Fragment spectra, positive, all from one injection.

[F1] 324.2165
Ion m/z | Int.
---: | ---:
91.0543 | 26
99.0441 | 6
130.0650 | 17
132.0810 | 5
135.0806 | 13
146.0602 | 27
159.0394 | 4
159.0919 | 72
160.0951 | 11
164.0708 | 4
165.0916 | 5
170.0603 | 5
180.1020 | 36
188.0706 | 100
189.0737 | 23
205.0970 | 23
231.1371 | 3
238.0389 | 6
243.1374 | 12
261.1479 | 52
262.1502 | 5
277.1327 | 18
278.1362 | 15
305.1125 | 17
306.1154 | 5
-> Ion formula C18H30NO4+; adduct and structure open. This scan alone may not settle the call. Some main peaks are unassigned, so the spectrum may be mixed. Retention 4.3 min.

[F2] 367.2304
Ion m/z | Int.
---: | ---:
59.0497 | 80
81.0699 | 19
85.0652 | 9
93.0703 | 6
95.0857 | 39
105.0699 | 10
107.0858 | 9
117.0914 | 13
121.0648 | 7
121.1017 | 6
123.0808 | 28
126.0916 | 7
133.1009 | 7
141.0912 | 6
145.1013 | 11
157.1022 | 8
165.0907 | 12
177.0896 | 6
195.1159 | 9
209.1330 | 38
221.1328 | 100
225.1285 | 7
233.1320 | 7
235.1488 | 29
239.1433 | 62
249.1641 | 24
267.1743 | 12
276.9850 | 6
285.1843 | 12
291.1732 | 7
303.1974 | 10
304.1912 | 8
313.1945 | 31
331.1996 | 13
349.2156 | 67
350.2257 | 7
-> By mass alone: 145.1013 C11H13+, 141.0912 C8H13O2+, 133.1009 C10H13+, 126.0916 C7H12NO+, 123.0808 C8H11O+, 121.1017 C9H13+, 117.0914 C6H13O2+, 107.0858 C8H11+, 105.0699 C8H9+, 95.0857 C7H11+, 93.0703 C7H9+, 85.0652 C5H9O+, 81.0699 C6H9+, 59.0497 C3H7O+. Retention 3.8 min.

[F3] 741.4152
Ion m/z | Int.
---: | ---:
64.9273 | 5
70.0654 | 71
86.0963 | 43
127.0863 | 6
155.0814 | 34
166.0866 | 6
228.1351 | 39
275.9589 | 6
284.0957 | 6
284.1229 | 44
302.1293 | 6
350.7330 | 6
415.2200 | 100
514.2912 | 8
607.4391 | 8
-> By mass alone: 86.0963 C5H12N+, 70.0654 C4H8N+. Possible markers: 86.0963 (leucine or isoleucine immonium), 70.0654 (proline immonium). Retention 3.1 min.

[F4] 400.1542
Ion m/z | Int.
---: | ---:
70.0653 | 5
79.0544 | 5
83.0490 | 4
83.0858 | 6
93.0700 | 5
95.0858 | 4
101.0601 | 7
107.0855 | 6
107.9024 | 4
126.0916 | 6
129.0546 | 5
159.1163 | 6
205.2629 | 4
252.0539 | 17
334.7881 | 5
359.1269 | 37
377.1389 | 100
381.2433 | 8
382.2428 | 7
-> By mass alone: 159.1163 C12H15+, 126.0916 C7H12NO+, 107.0855 C8H11+, 101.0601 C5H9O2+, 83.0858 C6H11+, 79.0544 C6H7+, 70.0653 C4H8N+. Retention 3.7 min.

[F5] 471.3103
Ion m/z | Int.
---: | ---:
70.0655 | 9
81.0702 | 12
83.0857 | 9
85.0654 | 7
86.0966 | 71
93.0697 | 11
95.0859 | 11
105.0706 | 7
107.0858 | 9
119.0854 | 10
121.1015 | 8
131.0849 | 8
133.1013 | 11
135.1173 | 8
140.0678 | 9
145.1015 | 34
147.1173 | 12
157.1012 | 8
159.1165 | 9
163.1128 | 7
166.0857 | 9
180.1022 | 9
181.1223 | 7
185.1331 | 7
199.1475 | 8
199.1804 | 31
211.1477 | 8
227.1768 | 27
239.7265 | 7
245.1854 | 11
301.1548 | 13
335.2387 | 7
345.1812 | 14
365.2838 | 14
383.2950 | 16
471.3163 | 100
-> By mass alone: 159.1165 C12H15+, 157.1012 C12H13+, 147.1173 C11H15+, 145.1015 C11H13+, 135.1173 C10H15+, 133.1013 C10H13+, 131.0849 C10H11+, 121.1015 C9H13+, 119.0854 C9H11+, 107.0858 C8H11+, 105.0706 C8H9+, 95.0859 C7H11+, 93.0697 C7H9+, 86.0966 C5H12N+, 85.0654 C5H9O+, 83.0857 C6H11+, 81.0702 C6H9+, 70.0655 C4H8N+. Possible markers: 86.0966 (leucine or isoleucine immonium). Retention 3.7 min.

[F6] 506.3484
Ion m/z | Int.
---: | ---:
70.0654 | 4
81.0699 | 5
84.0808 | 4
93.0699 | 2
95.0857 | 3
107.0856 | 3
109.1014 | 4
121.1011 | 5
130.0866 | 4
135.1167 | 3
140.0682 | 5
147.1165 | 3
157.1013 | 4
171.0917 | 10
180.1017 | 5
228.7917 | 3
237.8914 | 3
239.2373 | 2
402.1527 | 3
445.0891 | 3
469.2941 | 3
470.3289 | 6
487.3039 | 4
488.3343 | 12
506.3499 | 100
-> Ion formula C29H48NO6+; adduct and structure open. This scan alone may not settle the call. (p = 0.92). Retention 4.1 min.
Chance of each structure for C29H44O6 [M+NH4]+: CC1(C)CCC2(C(=O)O)CCC3=C(CCC4C3(C)CCC3C4(C)CC(O)C(O)C3(C)C(=O)O)C2C1 (26%); none of these (74%)
Peak assignments: 506.3499 = C29H48NO6+ precursor; 488.3343 = C29H46NO5+ loss of H2O; 470.3289 = C29H44NO4+ loss of 2 H2O; 239.2373 = C16H31O+; 180.1017 = C10H14NO2+; 157.1013 = C12H13+; 147.1165 = C11H15+; 135.1167 = C10H15+; 130.0866 = C6H12NO2+; 121.1011 = C9H13+; 109.1014 = C8H13+; 107.0856 = C8H11+; 95.0857 = C7H11+; 93.0699 = C7H9+; 84.0808 = C5H10N+; 81.0699 = C6H9+; 70.0654 = C4H8N+

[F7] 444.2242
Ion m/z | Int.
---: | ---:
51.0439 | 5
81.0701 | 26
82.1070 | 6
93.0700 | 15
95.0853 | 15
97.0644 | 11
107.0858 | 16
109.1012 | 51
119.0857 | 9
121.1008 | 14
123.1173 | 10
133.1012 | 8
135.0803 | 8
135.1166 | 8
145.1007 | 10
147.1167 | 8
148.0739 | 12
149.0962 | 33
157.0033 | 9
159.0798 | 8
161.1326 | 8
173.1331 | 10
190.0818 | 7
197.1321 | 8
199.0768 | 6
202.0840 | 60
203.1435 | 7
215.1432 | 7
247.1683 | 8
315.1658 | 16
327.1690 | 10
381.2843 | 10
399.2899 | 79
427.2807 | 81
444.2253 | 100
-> By mass alone: 173.1331 C13H17+, 161.1326 C12H17+, 147.1167 C11H15+, 145.1007 C11H13+, 135.1166 C10H15+, 133.1012 C10H13+, 123.1173 C9H15+, 121.1008 C9H13+, 119.0857 C9H11+, 109.1012 C8H13+, 107.0858 C8H11+, 95.0853 C7H11+, 93.0700 C7H9+, 81.0701 C6H9+. Retention 4.9 min.

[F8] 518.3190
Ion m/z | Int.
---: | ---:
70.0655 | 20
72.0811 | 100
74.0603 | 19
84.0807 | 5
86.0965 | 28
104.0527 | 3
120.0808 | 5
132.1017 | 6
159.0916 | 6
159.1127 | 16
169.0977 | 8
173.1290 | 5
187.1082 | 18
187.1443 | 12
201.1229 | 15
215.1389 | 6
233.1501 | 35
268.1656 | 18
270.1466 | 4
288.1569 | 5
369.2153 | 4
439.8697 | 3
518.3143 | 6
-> Best ion formula, uncertain: C23H44N5O8+. (p = 0.52). Retention 2.9 min.
Peak assignments: 518.3143 = C23H44N5O8+ precursor; 268.1656 = C13H22N3O3+; 233.1501 = C10H21N2O4+; 215.1389 = C10H19N2O3+; 201.1229 = C9H17N2O3+; 187.1443 = C9H19N2O2+; 187.1082 = C8H15N2O3+; 173.1290 = C8H17N2O2+; 169.0977 = C8H13N2O2+; 159.1127 = C7H15N2O2+; 159.0916 = C10H11N2+; 132.1017 = C6H14NO2+; 120.0808 = C8H10N+; 86.0965 = C5H12N+; 84.0807 = C5H10N+; 74.0603 = C3H8NO+; 72.0811 = C4H10N+; 70.0655 = C4H8N+

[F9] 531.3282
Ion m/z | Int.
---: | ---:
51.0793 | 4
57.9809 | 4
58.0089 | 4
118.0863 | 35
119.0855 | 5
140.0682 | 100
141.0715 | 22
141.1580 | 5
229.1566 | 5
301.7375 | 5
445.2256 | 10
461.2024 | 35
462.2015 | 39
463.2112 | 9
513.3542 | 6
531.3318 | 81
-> By mass alone: 119.0855 C9H11+, 118.0863 C5H12NO2+. Retention 5.5 min.

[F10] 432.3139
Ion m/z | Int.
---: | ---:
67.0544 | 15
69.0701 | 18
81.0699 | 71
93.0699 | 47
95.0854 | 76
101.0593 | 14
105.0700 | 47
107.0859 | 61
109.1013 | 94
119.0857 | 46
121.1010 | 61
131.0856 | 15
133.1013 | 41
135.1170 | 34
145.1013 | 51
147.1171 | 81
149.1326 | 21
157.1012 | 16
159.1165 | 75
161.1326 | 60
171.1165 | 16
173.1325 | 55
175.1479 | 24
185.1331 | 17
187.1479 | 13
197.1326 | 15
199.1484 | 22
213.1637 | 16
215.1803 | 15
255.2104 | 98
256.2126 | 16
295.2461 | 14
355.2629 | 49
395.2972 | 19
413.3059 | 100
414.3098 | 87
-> By mass alone: 173.1325 C13H17+, 171.1165 C13H15+, 161.1326 C12H17+, 159.1165 C12H15+, 157.1012 C12H13+, 149.1326 C11H17+, 147.1171 C11H15+, 145.1013 C11H13+, 135.1170 C10H15+, 133.1013 C10H13+, 131.0856 C10H11+, 121.1010 C9H13+, 119.0857 C9H11+, 109.1013 C8H13+, 107.0859 C8H11+, 105.0700 C8H9+, 95.0854 C7H11+, 93.0699 C7H9+, 81.0699 C6H9+, 69.0701 C5H9+, 67.0544 C5H7+. Retention 4.8 min.

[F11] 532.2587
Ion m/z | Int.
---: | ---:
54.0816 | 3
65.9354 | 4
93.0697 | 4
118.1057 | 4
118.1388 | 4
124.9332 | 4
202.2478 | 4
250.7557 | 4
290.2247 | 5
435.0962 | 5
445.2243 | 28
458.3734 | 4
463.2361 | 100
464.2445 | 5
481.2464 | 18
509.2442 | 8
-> Tentative formulas, best first: C29H39KN3O4+ (55% of fragment height). The first would be C29H39N3O4 as [M+K]+. Assuming C29H39KN3O4+: fragments: 463.2361 C26H36KN2O3+, 445.2243 C26H34KN2O2+, 290.2247 C17H33KN+, 93.0697 C7H9+. Retention 4.8 min.

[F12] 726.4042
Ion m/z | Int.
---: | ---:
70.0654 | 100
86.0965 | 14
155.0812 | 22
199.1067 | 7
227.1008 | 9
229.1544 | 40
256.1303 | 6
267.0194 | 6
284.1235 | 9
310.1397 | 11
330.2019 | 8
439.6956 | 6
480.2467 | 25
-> By mass alone: 86.0965 C5H12N+, 70.0654 C4H8N+. Possible markers: 70.0654 (proline immonium). Retention 3.0 min.

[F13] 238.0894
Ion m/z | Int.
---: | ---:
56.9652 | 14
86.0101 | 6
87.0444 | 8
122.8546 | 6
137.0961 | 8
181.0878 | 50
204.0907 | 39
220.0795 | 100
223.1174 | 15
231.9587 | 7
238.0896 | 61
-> Losses from the precursor: H2O to 220.0795. By mass alone: 87.0444 C4H7O2+. Retention 4.4 min.

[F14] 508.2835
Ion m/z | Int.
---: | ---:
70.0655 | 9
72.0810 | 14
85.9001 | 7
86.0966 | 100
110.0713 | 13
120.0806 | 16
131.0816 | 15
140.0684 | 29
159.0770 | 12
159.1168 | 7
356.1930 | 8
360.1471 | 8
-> By mass alone: 159.1168 C12H15+, 131.0816 C5H11N2O2+, 120.0806 C8H10N+, 86.0966 C5H12N+, 72.0810 C4H10N+, 70.0655 C4H8N+. Possible markers: 120.0806 (phenylalanine immonium), 86.0966 (leucine or isoleucine immonium). Retention 3.6 min.

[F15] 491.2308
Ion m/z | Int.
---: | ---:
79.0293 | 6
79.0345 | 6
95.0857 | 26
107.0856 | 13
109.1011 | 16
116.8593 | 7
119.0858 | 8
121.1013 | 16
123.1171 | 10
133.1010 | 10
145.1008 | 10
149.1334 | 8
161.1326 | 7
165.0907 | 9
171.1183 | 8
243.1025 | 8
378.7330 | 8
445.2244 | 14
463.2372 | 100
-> Losses from the precursor: CO to 463.2372, CH2O2 to 445.2244. By mass alone: 161.1326 C12H17+, 149.1334 C11H17+, 145.1008 C11H13+, 133.1010 C10H13+, 123.1171 C9H15+, 121.1013 C9H13+, 119.0858 C9H11+, 109.1011 C8H13+, 107.0856 C8H11+, 95.0857 C7H11+, 79.0293 C4H3N2+. Retention 4.9 min.

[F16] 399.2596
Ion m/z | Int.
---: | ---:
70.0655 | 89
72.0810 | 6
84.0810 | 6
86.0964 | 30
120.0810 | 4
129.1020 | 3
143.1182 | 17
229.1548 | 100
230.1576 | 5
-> [M+H]+ of C19H34N4O5; a weak lead is CCC(C)C(NC(=O)C1CCCN1C(=O)C(NC(=O)C(C)N)C(C)C)C(=O)O or something close to it. (p = 0.52). Retention 3.0 min.
Chance of each structure for C19H34N4O5 [M+H]+: CCC(C)C(NC(=O)C1CCCN1C(=O)C(NC(=O)C(C)N)C(C)C)C(=O)O (36%); CC(C)CC(NC(=O)C1CCCN1C(=O)C(NC(=O)C(C)N)C(C)C)C(=O)O (in silico) (3%); none of these (61%)
Peak assignments: 229.1548 = C11H21N2O3+; 143.1182 = C7H15N2O+; 86.0964 = C5H12N+; 84.0810 = C5H10N+; 72.0810 = C4H10N+; 70.0655 = C4H8N+

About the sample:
Organism: Rattus norvegicus
Acquired on: maXis
Study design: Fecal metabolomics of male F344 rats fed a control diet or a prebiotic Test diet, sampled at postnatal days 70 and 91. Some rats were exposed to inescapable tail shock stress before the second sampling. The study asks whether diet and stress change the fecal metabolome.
Material: feces
Method: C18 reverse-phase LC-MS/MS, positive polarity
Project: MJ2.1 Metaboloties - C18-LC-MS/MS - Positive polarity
Tags: MJ2.1 metabolites
